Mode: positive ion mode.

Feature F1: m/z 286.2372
81.0750:80 88.1142:190 93.0676:76 95.0863:111[C7H11+ (loss of C9H21NO3)] 135.1164:85[C10H15+ (loss of C6H17NO3)] 139.0029:76 155.1418:171[C10H19O+ (loss of C6H13NO2)] 202.1235:77 215.1769:204 251.2018:916[C16H27O2+ (loss of H2O + NH3)] 269.1744:71 269.2119:999[C16H29O3+ (loss of NH3)] 269.2520:195 286.2364:473[C16H32NO3+ (precursor)]
Tentative composition C16H32NO3+. RT = 18.0 min

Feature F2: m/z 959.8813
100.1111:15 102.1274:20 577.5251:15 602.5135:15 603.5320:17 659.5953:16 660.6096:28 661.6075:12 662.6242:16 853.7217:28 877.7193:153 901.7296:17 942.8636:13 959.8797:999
Low-mass fragments fit 102.1274 C6H16N+, 100.1111 C6H14N+. RT = 17.0 min

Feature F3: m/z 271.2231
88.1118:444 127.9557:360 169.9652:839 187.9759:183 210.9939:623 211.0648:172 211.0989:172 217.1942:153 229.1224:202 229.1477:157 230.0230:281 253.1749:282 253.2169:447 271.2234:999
Unassigned. RT = 17.5 min

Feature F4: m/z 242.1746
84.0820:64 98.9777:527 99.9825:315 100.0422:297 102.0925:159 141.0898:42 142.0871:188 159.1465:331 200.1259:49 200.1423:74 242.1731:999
Low-mass fragments fit 142.0871 C7H12NO2+, 102.0925 C5H12NO+. RT = 18.1 min

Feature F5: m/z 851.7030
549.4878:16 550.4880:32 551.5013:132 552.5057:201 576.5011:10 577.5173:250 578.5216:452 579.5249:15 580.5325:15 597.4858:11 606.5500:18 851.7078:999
Tentative composition C53H96NaO6+. RT = 16.8 min

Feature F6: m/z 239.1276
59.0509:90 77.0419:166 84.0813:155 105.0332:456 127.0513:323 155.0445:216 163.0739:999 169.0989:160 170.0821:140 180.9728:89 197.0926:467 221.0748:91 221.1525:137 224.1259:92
Low-mass fragments fit 84.0813 C5H10N+. RT = 18.1 min

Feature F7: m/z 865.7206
564.5034:37 565.5131:99[C34H70NaO4+] 566.5217:196 577.5182:100 578.5262:153 583.5231:41 591.5403:111 592.5087:26[C37H68O5+•] 592.5384:210 603.5303:37 606.5533:37 787.5843:23 805.5898:37 865.7292:999[C54H98NaO6+ (precursor)]
Tentative composition C54H98NaO6+. RT = 14.8 min

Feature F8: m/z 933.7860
102.1292:6 603.5375:24[C39H71O4+] 604.5354:48 605.5461:17[C39H73O4+] 606.5515:31 631.5601:19 632.5687:40[C41H76O4+•] 633.5762:57[C41H77O4+] 634.5839:103 636.5931:6 851.7108:59[C55H95O6+ (loss of C6H10)] 875.7072:7[C57H95O6+ (loss of C4H10)] 916.8439:8 933.7895:999[C61H105O6+ (precursor)]
Tentative composition C61H105O6+. RT = 15.9 min

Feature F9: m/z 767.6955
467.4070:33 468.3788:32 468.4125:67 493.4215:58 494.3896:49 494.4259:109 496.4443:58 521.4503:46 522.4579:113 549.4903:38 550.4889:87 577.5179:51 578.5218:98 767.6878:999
Tentative composition C47H92NO6+. What was isolated is the M+1 isotope of that ion. RT = 16.6 min

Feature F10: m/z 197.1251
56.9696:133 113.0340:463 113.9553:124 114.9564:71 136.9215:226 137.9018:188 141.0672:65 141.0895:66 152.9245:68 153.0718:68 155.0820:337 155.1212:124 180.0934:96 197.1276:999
Not annotated. RT = 18.0 min

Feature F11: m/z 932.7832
74.0981:25 102.1293:18 577.5225:36[C37H69O4+] 603.5330:245[C39H71O4+] 604.5331:66[C38H70NO4+] 605.5467:194[C39H73O4+] 631.5645:166[C41H75O4+] 632.5696:125[C41H76O4+•] 633.5781:554[C41H77O4+] 635.5889:30 659.5903:39 881.7708:18 915.8281:48 932.7756:999
Tentative composition C57H106NO8+. RT = 16.0 min

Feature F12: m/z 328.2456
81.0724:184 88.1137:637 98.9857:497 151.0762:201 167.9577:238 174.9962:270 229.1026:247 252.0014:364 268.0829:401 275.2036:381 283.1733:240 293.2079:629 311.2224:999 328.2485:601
Tentative composition C18H34NO4+. RT = 15.1 min

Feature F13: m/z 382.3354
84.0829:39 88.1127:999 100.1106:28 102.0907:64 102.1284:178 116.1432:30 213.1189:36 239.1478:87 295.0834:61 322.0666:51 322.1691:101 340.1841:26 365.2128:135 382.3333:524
Low-mass fragments fit 102.1284 C6H16N+, 88.1127 C5H14N+. RT = 15.2 min

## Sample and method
Sample origin: Homo sapiens
Method: positive ion mode
Treatment: vehicle control (untreated)
Material: white adipose tissue
Study: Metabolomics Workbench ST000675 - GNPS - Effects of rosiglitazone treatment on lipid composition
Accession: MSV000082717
